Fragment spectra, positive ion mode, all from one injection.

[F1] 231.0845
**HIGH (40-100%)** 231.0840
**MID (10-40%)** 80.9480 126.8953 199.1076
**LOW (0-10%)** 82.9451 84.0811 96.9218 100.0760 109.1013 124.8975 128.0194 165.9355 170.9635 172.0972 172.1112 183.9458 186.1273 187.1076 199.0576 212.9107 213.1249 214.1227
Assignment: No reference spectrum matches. Formula: undetermined. Losses from the precursor: CH4O to 199.0576. Fragments with one fitting formula: 100.0760 C5H10NO+, 84.0811 C5H10N+. Eluted at 42 s.

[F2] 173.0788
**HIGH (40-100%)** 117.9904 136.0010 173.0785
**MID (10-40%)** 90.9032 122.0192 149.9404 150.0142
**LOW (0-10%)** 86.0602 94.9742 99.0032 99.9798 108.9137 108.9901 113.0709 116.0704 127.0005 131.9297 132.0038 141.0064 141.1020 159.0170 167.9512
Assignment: Ion formula probably C6H14NaO4+. This spectrum alone may not be enough to confirm it. Much of the strong signal is not assigned to this ion. Eluted at 42 s.

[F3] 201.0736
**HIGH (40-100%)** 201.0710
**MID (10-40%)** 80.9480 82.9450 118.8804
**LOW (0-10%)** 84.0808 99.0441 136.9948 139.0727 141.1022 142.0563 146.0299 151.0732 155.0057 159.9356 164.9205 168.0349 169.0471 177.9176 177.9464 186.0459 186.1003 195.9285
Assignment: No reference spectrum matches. Formula: undetermined. Losses from the precursor: CH4O to 169.0471. Eluted at 44 s.

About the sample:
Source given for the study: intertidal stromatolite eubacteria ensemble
MS platform: Q Exactive
Method: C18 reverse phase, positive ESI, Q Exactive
Material: pool water (dissolved organic matter)
Setting: marine water
Site: S9
Data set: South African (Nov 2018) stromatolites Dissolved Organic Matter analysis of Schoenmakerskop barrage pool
